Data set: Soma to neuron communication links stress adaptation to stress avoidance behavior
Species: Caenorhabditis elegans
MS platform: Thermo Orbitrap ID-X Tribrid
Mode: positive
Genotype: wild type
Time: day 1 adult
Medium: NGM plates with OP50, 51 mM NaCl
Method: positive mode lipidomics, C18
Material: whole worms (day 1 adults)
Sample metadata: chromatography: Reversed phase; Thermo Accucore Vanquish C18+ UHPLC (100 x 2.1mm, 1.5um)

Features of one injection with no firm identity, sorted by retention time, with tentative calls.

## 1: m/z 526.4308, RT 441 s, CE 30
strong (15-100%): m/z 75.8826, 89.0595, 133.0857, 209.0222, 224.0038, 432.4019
Tentative composition C27H60NO8+.

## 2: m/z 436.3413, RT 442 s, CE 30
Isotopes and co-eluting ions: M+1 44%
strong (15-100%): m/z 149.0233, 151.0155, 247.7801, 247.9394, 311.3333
Composition C26H46NO4+; not identified further. A better scan would help confirm this. Much of the strong signal is not assigned to this ion.

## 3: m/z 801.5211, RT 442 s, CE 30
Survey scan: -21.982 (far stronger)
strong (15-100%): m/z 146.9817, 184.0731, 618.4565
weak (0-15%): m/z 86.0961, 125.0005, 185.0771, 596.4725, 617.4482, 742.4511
Tentative composition C44H76NNaO8P+. Class: Glycerophospholipids. The selected precursor is its M+1 isotope peak.

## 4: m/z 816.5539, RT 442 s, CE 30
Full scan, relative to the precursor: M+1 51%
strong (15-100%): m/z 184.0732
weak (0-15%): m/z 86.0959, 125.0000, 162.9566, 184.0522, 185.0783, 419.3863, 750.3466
Composition C47H79NO8P+; not identified further. Class: Glycerophospholipids. A better scan would help confirm this.
Annotated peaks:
- 184.0732 C5H15NO4P+

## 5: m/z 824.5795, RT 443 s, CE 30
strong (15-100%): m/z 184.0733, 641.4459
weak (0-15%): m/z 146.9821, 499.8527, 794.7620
Likely the lipid PC 38:5;O (C46H82NO9P, [M+H]+).
Annotated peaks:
- 184.0733 C5H15NO4P+

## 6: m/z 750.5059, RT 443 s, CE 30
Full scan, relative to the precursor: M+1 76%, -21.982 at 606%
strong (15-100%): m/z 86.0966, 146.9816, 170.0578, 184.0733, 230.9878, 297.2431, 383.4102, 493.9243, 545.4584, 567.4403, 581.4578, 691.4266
Likely formula C40H74NO8P ([M+Na]+, ion C40H74NNaO8P+).
Annotated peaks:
- 86.0966 C5H12N+
- 146.9816 C2H5NaO4P+
- 297.2431 C19H32NNa+•
- 545.4584 C38H59NO+•
- 567.4403 C37H59O4+ (C3H15NNaO4P lost)

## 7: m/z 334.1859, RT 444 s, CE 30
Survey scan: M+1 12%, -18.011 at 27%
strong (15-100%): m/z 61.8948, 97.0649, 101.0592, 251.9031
Composition C15H28NO7+; not identified further. A better scan would help confirm this.
Annotated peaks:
- 97.0649 C6H9O+
- 101.0592 C5H9O2+

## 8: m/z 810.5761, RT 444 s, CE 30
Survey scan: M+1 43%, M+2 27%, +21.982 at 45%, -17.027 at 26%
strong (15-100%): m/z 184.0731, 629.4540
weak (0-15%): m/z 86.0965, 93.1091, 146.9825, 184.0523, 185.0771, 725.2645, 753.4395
Tentative composition C42H83NO11P+. The selected precursor is its M+2 isotope peak.

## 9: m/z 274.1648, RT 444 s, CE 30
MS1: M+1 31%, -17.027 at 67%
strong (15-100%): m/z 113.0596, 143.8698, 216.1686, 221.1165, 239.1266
Tentative composition C13H24NO5+.
Annotated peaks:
- 113.0596 C6H9O2+ (C7H15NO3 lost)
- 221.1165 C13H17O3+ (2 H2O + NH3 lost)
- 239.1266 C13H19O4+ (H2O + NH3 lost)

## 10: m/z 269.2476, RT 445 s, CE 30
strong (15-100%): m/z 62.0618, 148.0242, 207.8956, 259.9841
Composition C17H33O2+; not identified further. A better scan would help confirm this. Much of the strong signal is not assigned to this ion. The spectrum may be mixed.

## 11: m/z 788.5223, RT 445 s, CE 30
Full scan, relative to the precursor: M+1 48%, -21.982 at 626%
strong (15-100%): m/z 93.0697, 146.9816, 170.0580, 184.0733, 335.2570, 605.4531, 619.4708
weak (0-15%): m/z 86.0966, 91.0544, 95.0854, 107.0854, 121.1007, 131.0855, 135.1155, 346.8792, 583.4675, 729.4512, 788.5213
Tentative composition C45H75NO8P+.
Annotated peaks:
- 86.0966 C5H12N+
- 91.0544 C7H7+
- 93.0697 C7H9+
- 95.0854 C7H11+
- 107.0854 C8H11+
- 121.1007 C9H13+
- 131.0855 C10H11+
- 170.0580 C4H13NO4P+
- 184.0733 C5H15NO4P+
- 335.2570 C21H35O3+
- 583.4675 C31H68O7P+
- 605.4531 C33H66O7P+ (C12H9NO lost)
- 619.4708 C41H63O4+ (C4H12NO4P lost)
- 788.5213 C45H75NO8P+ (precursor)

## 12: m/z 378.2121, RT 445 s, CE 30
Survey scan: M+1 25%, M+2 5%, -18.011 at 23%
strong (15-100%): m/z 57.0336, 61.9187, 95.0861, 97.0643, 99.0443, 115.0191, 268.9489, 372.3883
Likely formula C17H28O8 ([M+NH4]+, ion C17H32NO8+). A better scan would help confirm this.
Possible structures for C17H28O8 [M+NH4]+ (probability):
- C(OCC(COCC1CO1)(COCC1CO1)COCC1CO1)C1CO1: 34%
- CCC(=O)OCC(COC(=O)CC)(COC(=O)CC)COC(=O)CC: 5%
- not listed: 61%
Annotated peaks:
- 57.0336 C3H5O+
- 95.0861 C7H11+
- 97.0643 C6H9O+
- 99.0443 C5H7O2+

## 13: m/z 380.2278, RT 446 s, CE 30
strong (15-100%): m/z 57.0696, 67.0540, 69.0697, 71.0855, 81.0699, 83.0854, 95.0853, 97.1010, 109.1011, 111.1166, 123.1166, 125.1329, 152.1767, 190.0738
Tentative composition C17H34NO8+. Another ion of the same compound would help confirm this. The spectrum may be mixed.
Annotated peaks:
- 57.0696 C4H9+
- 67.0540 C5H7+
- 69.0697 C5H9+
- 71.0855 C5H11+
- 81.0699 C6H9+
- 83.0854 C6H11+
- 95.0853 C7H11+
- 97.1010 C7H13+
- 109.1011 C8H13+
- 111.1166 C8H15+
- 123.1166 C9H15+
- 125.1329 C9H17+

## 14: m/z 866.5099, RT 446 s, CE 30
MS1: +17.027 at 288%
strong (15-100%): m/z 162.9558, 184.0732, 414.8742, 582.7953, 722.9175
Composition C48H78KNO8P+; not identified further. Another ion of the same compound would help confirm this. Much of the strong signal is not assigned to this ion.

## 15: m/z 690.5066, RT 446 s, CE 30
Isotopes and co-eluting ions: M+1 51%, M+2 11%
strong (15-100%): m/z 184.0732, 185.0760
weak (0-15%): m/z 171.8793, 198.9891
Likely formula C37H72NO8P ([M+H]+, ion C37H73NO8P+). Class: Glycerophospholipids.
Annotated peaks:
- 184.0732 C5H15NO4P+

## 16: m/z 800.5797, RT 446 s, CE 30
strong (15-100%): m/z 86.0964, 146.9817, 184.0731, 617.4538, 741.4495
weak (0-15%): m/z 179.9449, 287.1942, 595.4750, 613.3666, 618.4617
Likely formula C44H82NO9P ([M+H]+, ion C44H83NO9P+). The spectrum may be mixed.
Annotated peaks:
- 86.0964 C5H12N+
- 184.0731 C5H15NO4P+
- 617.4538 C34H66O7P+ (C10H17NO2 lost)

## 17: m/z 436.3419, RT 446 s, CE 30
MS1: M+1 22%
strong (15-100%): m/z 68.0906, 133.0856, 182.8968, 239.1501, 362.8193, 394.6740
Tentative composition C26H46NO4+. Much of the strong signal is not assigned to this ion.

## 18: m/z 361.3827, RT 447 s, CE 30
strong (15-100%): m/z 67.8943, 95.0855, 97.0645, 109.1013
Tentative composition C26H49+.
Possible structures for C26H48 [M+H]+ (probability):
- Phenanthrene, 9-dodecyltetradecahydro-, CCCCCCCCCCCCC1CC2CCCCC2C2CCCCC12: 18%
- CCCCCCCCCCCCC1C2CCCCC2CC2CCCCC21: 3%
- not listed: 79%
Annotated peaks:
- 95.0855 C7H11+
- 109.1013 C8H13+

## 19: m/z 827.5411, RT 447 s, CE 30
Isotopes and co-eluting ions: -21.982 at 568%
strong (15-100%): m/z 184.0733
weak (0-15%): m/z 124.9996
Tentative composition C46H78NNaO8P+. The selected precursor is its M+1 isotope peak.

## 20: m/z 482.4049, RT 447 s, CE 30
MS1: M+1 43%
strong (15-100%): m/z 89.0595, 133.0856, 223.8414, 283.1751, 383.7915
Likely formula C25H52O7 ([M+NH4]+, ion C25H56NO7+). A better scan would help confirm this.
Possible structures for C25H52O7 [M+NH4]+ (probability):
- CCCCCCCCCCCCCOCCOCCOCCOCCOCCOCCO: 25%
- CCCCCCCCCCCC(C)OCCOCCOCCOCCOCCOCCO (in silico): 5%
- not listed: 70%
Annotated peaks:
- 283.1751 C12H27O7+ (C13H29N lost)

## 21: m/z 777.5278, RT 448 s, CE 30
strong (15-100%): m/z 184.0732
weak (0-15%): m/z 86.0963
Tentatively the lipid PC 36:7 (C44H74NO8P, [M+H]+). The selected precursor is its M+1 isotope peak. The spectrum may be mixed.

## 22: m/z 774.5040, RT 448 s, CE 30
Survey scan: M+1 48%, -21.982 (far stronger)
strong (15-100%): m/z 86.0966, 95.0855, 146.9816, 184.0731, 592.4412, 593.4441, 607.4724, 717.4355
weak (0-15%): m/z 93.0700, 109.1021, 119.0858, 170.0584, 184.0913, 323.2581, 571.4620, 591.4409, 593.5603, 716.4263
Likely formula C42H74NO8P ([M+Na]+, ion C42H74NNaO8P+). A better scan would help confirm this.
Annotated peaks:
- 86.0966 C5H12N+
- 93.0700 C7H9+
- 95.0855 C7H11+
- 119.0858 C9H11+
- 146.9816 C2H5NaO4P+
- 323.2581 C20H35O3+
- 591.4409 C39H59O4+ (C3H15NNaO4P lost)
- 607.4724 C40H63O4+ (C2H11NNaO4P lost)
- 716.4263 C38H64NNaO8P+ (C4H10 lost)

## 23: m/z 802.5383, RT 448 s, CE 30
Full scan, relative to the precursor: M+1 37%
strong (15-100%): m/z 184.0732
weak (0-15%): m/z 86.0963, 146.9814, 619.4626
Tentative composition C44H78NNaO8P+. A better scan would help confirm this.
Annotated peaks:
- 86.0963 C5H12N+

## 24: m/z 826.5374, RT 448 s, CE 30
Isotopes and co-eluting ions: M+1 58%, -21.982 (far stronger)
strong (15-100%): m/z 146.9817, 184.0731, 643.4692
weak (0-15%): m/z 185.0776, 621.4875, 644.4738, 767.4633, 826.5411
Composition C46H78NNaO8P+; not identified further. Class: Glycerophospholipids. A better scan would help confirm this.
Annotated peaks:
- 146.9817 C2H5NaO4P+
- 621.4875 C41H65O4+
- 826.5411 C46H78NNaO8P+ (precursor)

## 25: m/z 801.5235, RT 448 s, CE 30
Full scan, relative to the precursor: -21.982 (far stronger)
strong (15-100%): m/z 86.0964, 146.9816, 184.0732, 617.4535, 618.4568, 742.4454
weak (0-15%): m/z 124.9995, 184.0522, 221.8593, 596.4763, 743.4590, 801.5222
Composition C44H76NNaO8P+; not identified further. The selected precursor is its M+1 isotope peak.
